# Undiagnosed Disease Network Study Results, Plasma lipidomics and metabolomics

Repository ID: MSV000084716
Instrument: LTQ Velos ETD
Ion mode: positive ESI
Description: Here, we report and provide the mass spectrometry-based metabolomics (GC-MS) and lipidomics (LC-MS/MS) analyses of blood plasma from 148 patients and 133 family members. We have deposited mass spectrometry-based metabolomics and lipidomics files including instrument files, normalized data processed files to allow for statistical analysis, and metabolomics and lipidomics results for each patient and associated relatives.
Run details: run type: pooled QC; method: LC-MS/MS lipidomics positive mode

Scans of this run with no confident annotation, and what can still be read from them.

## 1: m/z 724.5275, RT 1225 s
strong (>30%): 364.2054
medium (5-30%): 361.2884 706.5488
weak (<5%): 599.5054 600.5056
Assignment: Best ion formula, uncertain: C41H75NO7P+.

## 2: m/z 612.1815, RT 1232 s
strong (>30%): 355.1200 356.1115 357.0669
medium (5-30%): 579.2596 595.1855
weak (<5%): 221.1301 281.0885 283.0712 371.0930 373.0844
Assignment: Reads as siloxane background ion. This scan alone may not settle the call. (p = 0.93)

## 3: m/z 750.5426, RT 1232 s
strong (>30%): 390.3173 [C28H40N+]
medium (5-30%): 361.2979 [C23H39NO2+•] 364.2725 732.6527
weak (<5%): 387.4087
Assignment: C43H77NO7P+; most likely C43H78NO8P as [M+H-H2O]+. No structure assigned. Class: Glycerophospholipids. (p = 0.81)

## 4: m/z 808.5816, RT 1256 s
strong (>30%): 146.9820 [C2H5NaO4P+] 625.5172 749.5102 [C41H75NaO8P+ (loss of C3H9N)] 808.5847 [C44H84NNaO8P+ (precursor)]
medium (5-30%): 603.5355
Assignment: Best ion formula, uncertain: C44H84NNaO8P+. Class: Glycerophospholipids. (p = 0.64)

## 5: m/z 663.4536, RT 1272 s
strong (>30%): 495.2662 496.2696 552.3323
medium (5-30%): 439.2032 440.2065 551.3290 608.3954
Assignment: [M+H]+ of C42H63O4P, probably Tris(2,4-di-tert-butylphenyl)phosphate, CC(C)(C)c1ccc(OP(=O)(Oc2ccc(C(C)(C)C)cc2C(C)(C)C)Oc2ccc(C(C)(C)C)cc2C(C)(C)C)c(C(C)(C)C)c1.

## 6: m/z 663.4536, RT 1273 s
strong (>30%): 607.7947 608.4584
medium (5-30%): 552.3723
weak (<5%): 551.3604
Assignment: The ion is C42H64O4P+. This scan alone may not settle the call. Some main peaks are unassigned, so the spectrum may be mixed.

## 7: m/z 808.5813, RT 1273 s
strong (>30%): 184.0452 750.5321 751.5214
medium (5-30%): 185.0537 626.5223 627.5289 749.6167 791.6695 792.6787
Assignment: Best ion formula, uncertain: C44H84NNaO8P+. This scan alone may not settle the call.

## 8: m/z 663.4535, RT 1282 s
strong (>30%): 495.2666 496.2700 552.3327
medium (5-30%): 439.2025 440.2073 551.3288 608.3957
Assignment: [M+H]+ of C42H63O4P, probably Tris(2,4-di-tert-butylphenyl)phosphate, CC(C)(C)c1ccc(OP(=O)(Oc2ccc(C(C)(C)C)cc2C(C)(C)C)Oc2ccc(C(C)(C)C)cc2C(C)(C)C)c(C(C)(C)C)c1.

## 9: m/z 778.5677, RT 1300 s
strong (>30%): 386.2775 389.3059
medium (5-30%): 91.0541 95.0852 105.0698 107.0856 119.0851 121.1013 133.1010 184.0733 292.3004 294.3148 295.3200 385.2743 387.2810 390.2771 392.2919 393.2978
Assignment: Low-mass fragments fit 133.1010 C10H13+, 121.1013 C9H13+, 119.0851 C9H11+, 107.0856 C8H11+, 105.0698 C8H9+, 95.0852 C7H11+, 91.0541 C7H7+. No confident formula. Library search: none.

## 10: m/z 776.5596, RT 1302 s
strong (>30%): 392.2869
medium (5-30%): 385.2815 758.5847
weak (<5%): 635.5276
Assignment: The ion is C45H79NO7P+.

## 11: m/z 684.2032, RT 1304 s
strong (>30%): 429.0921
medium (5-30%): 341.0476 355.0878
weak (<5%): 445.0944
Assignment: Reads as siloxane background ion. This scan alone may not settle the call. (p = 0.93)

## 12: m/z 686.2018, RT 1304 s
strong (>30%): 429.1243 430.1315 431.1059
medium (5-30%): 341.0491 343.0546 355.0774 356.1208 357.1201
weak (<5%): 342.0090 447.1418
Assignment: Reads as siloxane background ion. This scan alone may not settle the call. (p = 0.93)

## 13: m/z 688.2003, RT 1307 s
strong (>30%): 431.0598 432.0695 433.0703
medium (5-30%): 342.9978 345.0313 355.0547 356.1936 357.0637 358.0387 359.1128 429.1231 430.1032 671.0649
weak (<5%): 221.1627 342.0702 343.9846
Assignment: Formula candidates: C29H39NO16P+ (94% of fragment height). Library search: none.

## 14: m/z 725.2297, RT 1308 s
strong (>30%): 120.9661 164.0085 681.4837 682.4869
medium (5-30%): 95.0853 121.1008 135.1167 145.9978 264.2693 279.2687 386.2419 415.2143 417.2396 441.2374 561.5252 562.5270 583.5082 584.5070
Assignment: Low-mass fragments fit 135.1167 C10H15+, 121.1008 C9H13+, 95.0853 C7H11+. No confident formula. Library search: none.

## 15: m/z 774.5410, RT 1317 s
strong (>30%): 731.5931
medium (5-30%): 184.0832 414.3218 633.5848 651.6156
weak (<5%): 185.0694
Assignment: Best ion formula, uncertain: C43H78NNaO7P+. This scan alone may not settle the call. Some main peaks are unassigned, so the spectrum may be mixed.

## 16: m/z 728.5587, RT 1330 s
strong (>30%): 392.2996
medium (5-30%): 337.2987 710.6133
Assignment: The ion is C41H79NO7P+. This scan alone may not settle the call.

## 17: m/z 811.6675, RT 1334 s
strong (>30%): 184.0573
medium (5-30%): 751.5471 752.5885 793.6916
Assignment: Best ion formula, uncertain: C47H92N2O6P+. This scan alone may not settle the call. Some main peaks are unassigned, so the spectrum may be mixed.

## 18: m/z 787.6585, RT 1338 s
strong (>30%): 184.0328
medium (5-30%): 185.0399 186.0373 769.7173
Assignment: Best ion formula, uncertain: C45H90N2O6P+. The selected precursor is its M+2 isotope peak.

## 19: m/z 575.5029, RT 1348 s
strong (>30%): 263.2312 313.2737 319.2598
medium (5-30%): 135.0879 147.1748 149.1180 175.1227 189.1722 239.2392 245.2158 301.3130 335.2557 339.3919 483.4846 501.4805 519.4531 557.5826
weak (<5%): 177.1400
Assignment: Best ion formula, uncertain: C37H67O4+.

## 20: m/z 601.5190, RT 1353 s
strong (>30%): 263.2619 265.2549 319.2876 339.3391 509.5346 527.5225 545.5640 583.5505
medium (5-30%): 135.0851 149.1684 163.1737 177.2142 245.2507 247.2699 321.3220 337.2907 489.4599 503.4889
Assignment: Best ion formula, uncertain: C39H69O4+. This scan alone may not settle the call.

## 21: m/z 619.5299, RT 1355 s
strong (>30%): 95.0854 [C7H11+] 527.4832 [C36H63O2+ (loss of C3H8O3)] 545.4939 [C36H65O3+ (loss of C3H6O2)] 601.5196 [C39H69O4+ (loss of H2O)] 619.5303 [C39H71O5+ (precursor)]
medium (5-30%): 97.1011 [C7H13+] 109.1012 [C8H13+] 111.1169 [C8H15+] 121.1013 [C9H13+] 123.1170 [C9H15+] 133.1013 [C10H13+] 135.1171 [C10H15+] 137.1328 [C10H17+] 147.1171 [C11H15+] 149.1327 [C11H17+] 161.1328 [C12H17+] 263.2376 [C18H31O+] 509.4728 [C36H61O+]
Assignment: C39H71O5+; most likely C39H70O5 as [M+H]+. No structure assigned. (p = 0.85)

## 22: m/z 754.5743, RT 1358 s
strong (>30%): 392.2797 [C23H38NO4+]
medium (5-30%): 363.2952 736.5834
weak (<5%): 364.2518 613.6855
Assignment: Best ion formula, uncertain: C43H81NO7P+. Class: Glycerophospholipids. This scan alone may not settle the call. (p = 0.86)

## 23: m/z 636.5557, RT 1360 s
strong (>30%): 601.5181 [C39H69O4+ (loss of H2O + NH3)] 619.5731
medium (5-30%): 337.2971 339.2669 [C24H35O+] 618.9348
weak (<5%): 283.2745 309.3359
Assignment: Best ion formula, uncertain: C39H74NO5+. (p = 0.72)

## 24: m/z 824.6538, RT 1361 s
strong (>30%): 184.0439 764.6635 765.6028 [C45H84NO6P+•]
medium (5-30%): 763.6080 824.6613 [C48H91NO7P+ (precursor)]
weak (<5%): 641.5964 795.4548
Assignment: C48H91NO7P+; most likely C48H90NO7P as [M+H]+. No structure assigned. This scan alone may not settle the call. (p = 0.85)

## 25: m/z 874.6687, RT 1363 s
strong (>30%): 184.0394 [C11H6NO2+]
medium (5-30%): 814.8021 815.7597
weak (<5%): 856.0573 856.9070
Assignment: Probably PC O-44:7, C52H92NO7P, as [M+H]+. This scan alone may not settle the call. (p = 0.71)
